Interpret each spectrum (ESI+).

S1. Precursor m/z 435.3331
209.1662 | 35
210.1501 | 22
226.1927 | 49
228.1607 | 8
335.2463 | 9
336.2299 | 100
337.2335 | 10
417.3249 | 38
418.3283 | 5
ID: Tentative composition C24H43N4O3+. May be an in-source fragment. tR 36.5 min.
Assigned peaks: 417.3249: C24H41N4O2+ loss of H2O; 336.2299: C18H30N3O3+ loss of C6H13N; 228.1607: C12H22NO3+; 210.1501: C12H20NO2+; 209.1662: C12H21N2O+

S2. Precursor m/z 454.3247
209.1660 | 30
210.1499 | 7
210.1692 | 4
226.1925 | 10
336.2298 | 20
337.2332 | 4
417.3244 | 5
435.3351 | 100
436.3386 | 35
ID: Tentative composition C24H44N3O5+. This ion alone may not settle the call. Some main peaks are unassigned, so the spectrum may be mixed. tR 36.5 min.

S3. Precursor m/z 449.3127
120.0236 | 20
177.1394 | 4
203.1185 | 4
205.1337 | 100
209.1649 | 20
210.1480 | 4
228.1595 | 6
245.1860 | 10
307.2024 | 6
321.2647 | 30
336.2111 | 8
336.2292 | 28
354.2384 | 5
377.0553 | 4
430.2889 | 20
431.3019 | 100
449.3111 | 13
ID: Tentative composition C24H41N4O4+. tR 36.6 min.
Assigned peaks: 449.3111: C24H41N4O4+ (precursor); 431.3019: C24H39N4O3+ loss of H2O; 354.2384: C18H32N3O4+ loss of C6H9N; 336.2292: C18H30N3O3+; 321.2647: C18H33N4O+; 307.2024: C17H27N2O3+; 245.1860: C12H25N2O3+; 228.1595: C12H22NO3+; 210.1480: C12H20NO2+; 209.1649: C12H21N2O+; 205.1337: C12H17N2O+; 203.1185: C12H15N2O+; 177.1394: C11H17N2+

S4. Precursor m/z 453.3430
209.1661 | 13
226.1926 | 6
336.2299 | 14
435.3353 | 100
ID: [M+H]+ of C24H44N4O4; best candidate, uncertain: O=C1CCCCC(=O)NCCCCCCNC(=O)CCCCC(=O)NCCCCCCN1. tR 36.7 min.
Assigned peaks: 435.3353: C24H43N4O3+ loss of H2O; 209.1661: C12H21N2O+
Possible structures for C24H44N4O4 [M+H]+ (probability): O=C1CCCCC(=O)NCCCCCCNC(=O)CCCCC(=O)NCCCCCCN1 0.64; O=C1CCCCCNC(=O)CCCCCNC(=O)CCCCCNC(=O)CCCCCN1 0.08; something else 0.28

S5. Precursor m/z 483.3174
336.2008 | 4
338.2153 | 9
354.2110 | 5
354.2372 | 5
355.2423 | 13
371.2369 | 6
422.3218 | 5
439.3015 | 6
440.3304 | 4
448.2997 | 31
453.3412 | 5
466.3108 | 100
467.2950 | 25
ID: Tentative composition C24H43N4O6+. A better scan would help confirm this. tR 36.4 min.

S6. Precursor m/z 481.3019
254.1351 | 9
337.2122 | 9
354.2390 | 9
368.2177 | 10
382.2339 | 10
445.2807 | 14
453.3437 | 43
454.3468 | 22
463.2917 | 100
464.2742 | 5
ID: Ion C24H41N4O6+, likely [M+H]+ of C24H40N4O6; structure open. tR 36.4 min.
Assigned peaks: 464.2742: C24H38N3O6+ loss of NH3; 463.2917: C24H39N4O5+ loss of H2O; 445.2807: C24H37N4O4+ loss of 2 H2O; 382.2339: C19H32N3O5+ loss of C5H9NO; 368.2177: C18H30N3O5+; 354.2390: C18H32N3O4+; 337.2122: C18H29N2O4+; 254.1351: C8H20N3O6+

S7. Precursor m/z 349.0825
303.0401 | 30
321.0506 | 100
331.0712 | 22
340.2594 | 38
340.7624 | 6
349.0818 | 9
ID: Neutral losses: H2O to 331.0712, C2H4 to 321.0506, C2H6O to 303.0401. tR 36.8 min.

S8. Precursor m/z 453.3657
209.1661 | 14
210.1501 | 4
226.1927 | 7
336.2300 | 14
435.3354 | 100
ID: Ranked ion formulas (unconfirmed): C26H49N2O4+ (score 0.22, explains 100%). tR 36.2 min.

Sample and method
Source given for the study: environmental samples
Instrument: LTQ Orbitrap Velos Pro
Preparation in this study: Filtered stream water, nano-HPLC on in-house C18 column (ACN/water/formic acid gradient), LTQ Orbitrap Velos Pro, positive ESI, data-dependent top 5 CID MS2.
Treatment: DBNPA biocide
Material: stream water
Time: day 7
Microcosm type: biotic
Setting: East Elk stream
Health: hydraulic fracturing unimpacted
Project: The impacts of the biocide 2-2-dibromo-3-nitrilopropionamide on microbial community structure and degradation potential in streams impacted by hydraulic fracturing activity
